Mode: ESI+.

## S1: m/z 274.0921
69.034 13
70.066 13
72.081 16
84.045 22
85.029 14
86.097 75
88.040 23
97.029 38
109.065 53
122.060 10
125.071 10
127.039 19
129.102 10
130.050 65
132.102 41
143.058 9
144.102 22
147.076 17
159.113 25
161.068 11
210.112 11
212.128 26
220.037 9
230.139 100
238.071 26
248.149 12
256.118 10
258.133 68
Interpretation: Ion C11H16NO7+, likely [M+H-H2O]+ of C11H17NO8; structure open. A better scan would help confirm this. Retention time: 0.3 min.
Candidates, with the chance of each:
5-N-Acetyl-2-deoxy-2,3-didehydro-neuraminic acid, CC(=O)NC1C(O)C=C(C(=O)O)OC1C(O)C(O)CO as [M+H-H2O]+: 23%
N-acetylneuraminate, CC(=O)NC1C(O)CC(O)(C(=O)O)OC1C(O)C(O)CO as [M+H-2H2O]+: 18%
something else: 59%
Peaks:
69.034: C4H5O+
70.066: C4H8N+
72.081: C4H10N+
84.045: C4H6NO+ loss of C7H10O6
85.029: C4H5O2+ loss of C7H11NO5
86.097: C5H12N+ loss of C6H4O7
88.040: C3H6NO2+ loss of C8H10O5
97.029: C5H5O2+ loss of C6H11NO5
109.065: C7H9O+ loss of C4H7NO6
122.060: C7H8NO+ loss of C4H8O6
127.039: C6H7O3+ loss of C5H9NO4
130.050: C5H8NO3+ loss of C6H8O4
144.102: C7H14NO2+ loss of C4H2O5
238.071: C11H12NO5+ loss of 2 H2O

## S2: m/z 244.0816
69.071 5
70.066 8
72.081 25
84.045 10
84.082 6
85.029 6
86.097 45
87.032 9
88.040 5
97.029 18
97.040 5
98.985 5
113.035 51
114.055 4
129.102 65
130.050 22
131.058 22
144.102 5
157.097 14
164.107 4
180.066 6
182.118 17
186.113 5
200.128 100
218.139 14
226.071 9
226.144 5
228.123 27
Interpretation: Best ion formula, uncertain: C10H14NO6+. Another ion of the same compound would help confirm this. Much of the strong signal is not assigned to this ion. Retention time: 0.3 min.

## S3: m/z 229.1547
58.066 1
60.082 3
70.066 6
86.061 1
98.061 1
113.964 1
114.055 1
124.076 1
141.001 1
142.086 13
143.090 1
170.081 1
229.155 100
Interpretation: [M]+ of C11H21N2O3, probably Tmap, CC(C(=O)N1CCCC1C(=O)[O-])[N+](C)(C)C. Retention time: 0.4 min.
Candidates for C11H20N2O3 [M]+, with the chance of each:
Tmap, CC(C(=O)N1CCCC1C(=O)[O-])[N+](C)(C)C: 70%
something else: 30%
Peaks:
58.066: C3H8N+ loss of C8H13NO3
60.082: C3H10N+ protonated trimethylamine
70.066: C4H8N+ pyrrolinium (proline/pyrrolidine immonium)
86.061: C4H8NO+ loss of C7H13NO2
98.061: C5H8NO+ loss of C6H13NO2
114.055: C5H8NO2+ loss of C6H13NO
124.076: C7H10NO+ loss of C4H11NO2
142.086: C7H12NO2+ loss of C4H9NO
170.081: C8H12NO3+ loss of C3H9N
229.155: C11H21N2O3+ precursor

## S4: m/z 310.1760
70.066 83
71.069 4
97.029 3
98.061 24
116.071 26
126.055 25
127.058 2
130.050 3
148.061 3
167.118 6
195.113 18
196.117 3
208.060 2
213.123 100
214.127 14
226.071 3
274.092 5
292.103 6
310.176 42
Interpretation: Likely Pro-Pro-Pro, O=C(O)C1CCCN1C(=O)C1CCCN1C(=O)C1CCCN1 or a close isomer (C15H23N3O4, [M+H]+). Likely class: Polypeptides. Retention time: 0.4 min.
Candidates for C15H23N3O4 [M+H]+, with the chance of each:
Pro-Pro-Pro, O=C(O)C1CCCN1C(=O)C1CCCN1C(=O)C1CCCN1: 77%
something else: 23%
Peaks:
70.066: C4H8N+
98.061: C5H8NO+
116.071: C5H10NO2+ loss of C10H14N2O2
126.055: C6H8NO2+ loss of C9H16N2O2
167.118: C9H15N2O+ loss of C6H9NO3
195.113: C10H15N2O2+ loss of C5H9NO2
213.123: C10H17N2O3+ loss of C5H7NO
310.176: C15H24N3O4+ precursor

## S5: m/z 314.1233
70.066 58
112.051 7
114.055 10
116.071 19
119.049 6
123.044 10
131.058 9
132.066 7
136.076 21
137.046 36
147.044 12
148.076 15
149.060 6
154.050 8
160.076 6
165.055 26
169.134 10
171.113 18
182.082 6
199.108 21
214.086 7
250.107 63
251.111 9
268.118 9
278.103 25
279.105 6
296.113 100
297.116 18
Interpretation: Ion C14H20NO7+, likely [M+H]+ of C14H19NO7; structure open. Retention time: 0.4 min.
Candidates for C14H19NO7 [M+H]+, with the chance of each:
O=C(O)C(Cc1ccc(O)cc1)NCC1(O)OCC(O)C1O (in silico): 15%
O=C(O)C(Cc1ccc(O)cc1)NCC(=O)C(O)C(O)CO (in silico): 3%
something else: 82%
Peaks:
70.066: C4H8N+
114.055: C5H8NO2+
116.071: C5H10NO2+ loss of C9H10O5
119.049: C8H7O+ loss of C6H13NO6
123.044: C7H7O2+ loss of C7H13NO5
132.066: C5H10NO3+ loss of C9H10O4
136.076: C8H10NO+ loss of C6H10O6
147.044: C9H7O2+ loss of C5H13NO5
148.076: C9H10NO+ loss of C5H10O6
149.060: C9H9O2+ loss of C5H11NO5
154.050: C7H8NO3+ loss of C7H12O4
160.076: C10H10NO+ loss of C4H10O6
165.055: C9H9O3+ loss of C5H11NO4
182.082: C9H12NO3+ loss of C5H8O4
214.086: C13H12NO2+ loss of CH8O5
250.107: C13H16NO4+ loss of CH2O2 + H2O
268.118: C13H18NO5+ loss of CH2O2
278.103: C14H16NO5+ loss of 2 H2O
296.113: C14H18NO6+ loss of H2O

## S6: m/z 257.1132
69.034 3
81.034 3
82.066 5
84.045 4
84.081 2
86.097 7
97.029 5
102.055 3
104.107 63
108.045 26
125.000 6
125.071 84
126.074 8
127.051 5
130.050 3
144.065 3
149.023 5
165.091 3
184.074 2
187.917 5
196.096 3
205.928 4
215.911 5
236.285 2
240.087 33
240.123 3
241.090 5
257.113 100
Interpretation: Tentatively 1-(beta-Ribofuranosyl)-1,4-dihydronicotinamide, NC(=O)C1=CN(C2OC(CO)C(O)C2O)C=CC1 (C11H16N2O5, [M+H]+). Retention time: 0.4 min.
Candidates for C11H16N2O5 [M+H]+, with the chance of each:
1-(beta-Ribofuranosyl)-1,4-dihydronicotinamide, NC(=O)C1=CN(C2OC(CO)C(O)C2O)C=CC1: 52%
O=C(NC1OC(CO)C(O)C1O)C1=CN=CCC1: 4%
something else: 44%
Peaks:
82.066: C5H8N+ loss of C6H9NO5
84.045: C4H6NO+ loss of C7H11NO4
86.097: C5H12N+ loss of C6H5NO5
97.029: C5H5O2+ loss of C6H12N2O3
104.107: C5H14NO+ loss of C6H3NO4
108.045: C6H6NO+ loss of C5H11NO4
125.071: C6H9N2O+ loss of C5H8O4
127.051: C5H7N2O2+ loss of C6H10O3
149.023: C8H5O3+ loss of C3H12N2O2
240.087: C11H14NO5+ loss of NH3
257.113: C11H17N2O5+ precursor

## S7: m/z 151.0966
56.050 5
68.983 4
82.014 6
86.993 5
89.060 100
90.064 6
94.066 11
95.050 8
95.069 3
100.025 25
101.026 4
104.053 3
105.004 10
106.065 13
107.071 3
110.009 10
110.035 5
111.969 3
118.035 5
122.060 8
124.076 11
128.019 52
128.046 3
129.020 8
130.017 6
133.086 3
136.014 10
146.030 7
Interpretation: [M+H]+ of C6H14O4, probably Triethylene glycol, OCCOCCOCCO. Retention time: 0.4 min.

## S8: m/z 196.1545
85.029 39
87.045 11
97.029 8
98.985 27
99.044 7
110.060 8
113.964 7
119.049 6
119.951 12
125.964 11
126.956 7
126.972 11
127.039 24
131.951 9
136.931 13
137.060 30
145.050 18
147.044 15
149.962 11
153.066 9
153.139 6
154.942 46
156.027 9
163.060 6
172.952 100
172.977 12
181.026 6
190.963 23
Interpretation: By mass alone: 153.139 C9H17N2+. Retention time: 0.4 min.

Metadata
Organism or sample type: Homo sapiens
Acquired on: Q Exactive
Study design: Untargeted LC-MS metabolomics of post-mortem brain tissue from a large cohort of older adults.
Sample metadata: material: brain tissue
Data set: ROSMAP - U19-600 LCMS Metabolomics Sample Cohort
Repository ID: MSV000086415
